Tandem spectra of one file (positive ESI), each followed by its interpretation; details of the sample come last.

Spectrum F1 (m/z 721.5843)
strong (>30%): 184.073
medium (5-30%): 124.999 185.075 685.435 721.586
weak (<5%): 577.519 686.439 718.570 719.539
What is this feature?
Ion C39H82N2O7P+, likely [M+H]+ of C39H81N2O7P; structure open. A better scan would help confirm this. Elutes at 716 s.
Annotated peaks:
m/z 721.586 precursor
m/z 184.073 C5H15NO4P+
m/z 124.999 C2H6O4P+

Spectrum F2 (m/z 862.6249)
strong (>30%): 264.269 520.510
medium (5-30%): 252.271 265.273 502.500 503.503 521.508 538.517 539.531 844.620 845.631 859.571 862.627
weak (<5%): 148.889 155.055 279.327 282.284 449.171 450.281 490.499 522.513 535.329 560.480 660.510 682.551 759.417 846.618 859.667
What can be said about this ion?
The ion is C46H88NO13+. Elutes at 730 s.

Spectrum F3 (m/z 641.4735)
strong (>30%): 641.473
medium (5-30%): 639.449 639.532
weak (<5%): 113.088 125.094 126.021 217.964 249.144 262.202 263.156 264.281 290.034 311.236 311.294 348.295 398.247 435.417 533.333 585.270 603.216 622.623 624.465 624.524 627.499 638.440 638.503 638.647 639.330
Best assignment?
Best ion formula, uncertain: C38H66NaO6+. Another ion of the same compound would help confirm this. Elutes at 722 s.

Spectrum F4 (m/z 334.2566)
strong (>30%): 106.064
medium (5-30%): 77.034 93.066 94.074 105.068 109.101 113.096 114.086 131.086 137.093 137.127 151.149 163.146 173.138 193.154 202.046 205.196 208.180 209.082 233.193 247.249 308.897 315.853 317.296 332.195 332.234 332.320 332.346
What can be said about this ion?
Fragments with one fitting formula: 173.138 C7H17N4O+, 109.101 C8H13+. Elutes at 723 s.

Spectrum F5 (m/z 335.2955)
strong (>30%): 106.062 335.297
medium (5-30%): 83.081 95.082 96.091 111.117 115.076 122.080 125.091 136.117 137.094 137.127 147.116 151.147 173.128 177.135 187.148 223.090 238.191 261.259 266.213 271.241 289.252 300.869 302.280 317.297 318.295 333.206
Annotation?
Neutral losses: C2H6O to 289.252. Fragments with one fitting formula: 147.116 C11H15+, 122.080 C4H12NO3+. Elutes at 721 s.

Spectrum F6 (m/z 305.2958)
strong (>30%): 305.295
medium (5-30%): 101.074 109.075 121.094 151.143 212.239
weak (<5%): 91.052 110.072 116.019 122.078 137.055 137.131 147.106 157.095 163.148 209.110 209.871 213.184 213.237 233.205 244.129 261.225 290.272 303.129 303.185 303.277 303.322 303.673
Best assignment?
Best ion formula, uncertain: C20H37N2+. A better scan would help confirm this. Elutes at 729 s.

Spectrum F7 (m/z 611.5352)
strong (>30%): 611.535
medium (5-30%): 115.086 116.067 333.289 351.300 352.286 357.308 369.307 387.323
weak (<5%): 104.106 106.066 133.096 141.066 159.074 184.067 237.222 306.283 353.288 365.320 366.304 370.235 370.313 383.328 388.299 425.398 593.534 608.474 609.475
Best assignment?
Likely NAOrn 15:0/16:0, CCCCCCCCCCCCCCC(=O)OC(CCCCCCCC)CCCCCCC(=O)NC(CCCN)C(=O)O or a close isomer (C36H70N2O5, [M+H]+). A better scan would help confirm this. Elutes at 714 s.
Annotated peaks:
m/z 611.535 precursor
m/z 425.398 C27H53O3+
m/z 357.308 C20H41N2O3+
m/z 351.300 C21H39N2O2+
m/z 333.289 C21H37N2O+
m/z 133.096 C5H13N2O2+
m/z 115.086 C5H11N2O+
m/z 104.106 C5H14NO+
Structure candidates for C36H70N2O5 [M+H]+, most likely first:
0.18 NAOrn 15:0/16:0, CCCCCCCCCCCCCCC(=O)OC(CCCCCCCC)CCCCCCC(=O)NC(CCCN)C(=O)O
0.10 CCCCCCCCCCCCCC(=O)OC(CCCCCCCC)CCCCCCCC(=O)NC(CCCN)C(=O)O
0.04 5-amino-2-(9-decanoyloxyhenicosanoylamino)pentanoic acid, CCCCCCCCCCCCC(CCCCCCCC(=O)NC(CCCN)C(=O)O)OC(=O)CCCCCCCCC
0.03 5-amino-2-(9-dodecanoyloxynonadecanoylamino)pentanoic acid, CCCCCCCCCCCC(=O)OC(CCCCCCCCCC)CCCCCCCC(=O)NC(CCCN)C(=O)O
0.03 5-amino-2-(9-undecanoyloxyicosanoylamino)pentanoic acid, CCCCCCCCCCCC(CCCCCCCC(=O)NC(CCCN)C(=O)O)OC(=O)CCCCCCCCCC
0.62 other

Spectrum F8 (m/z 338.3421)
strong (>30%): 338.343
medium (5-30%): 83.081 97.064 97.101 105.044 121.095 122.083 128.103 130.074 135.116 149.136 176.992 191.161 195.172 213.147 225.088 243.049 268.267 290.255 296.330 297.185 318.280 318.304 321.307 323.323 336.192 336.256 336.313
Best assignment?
Neutral losses: C2H2O to 296.330. Fragments with one fitting formula: 135.116 C10H15+, 105.044 C6H5N2+, 97.101 C7H13+. Elutes at 726 s.

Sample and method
Source: Mus musculus
Instrument: maXis
Preparation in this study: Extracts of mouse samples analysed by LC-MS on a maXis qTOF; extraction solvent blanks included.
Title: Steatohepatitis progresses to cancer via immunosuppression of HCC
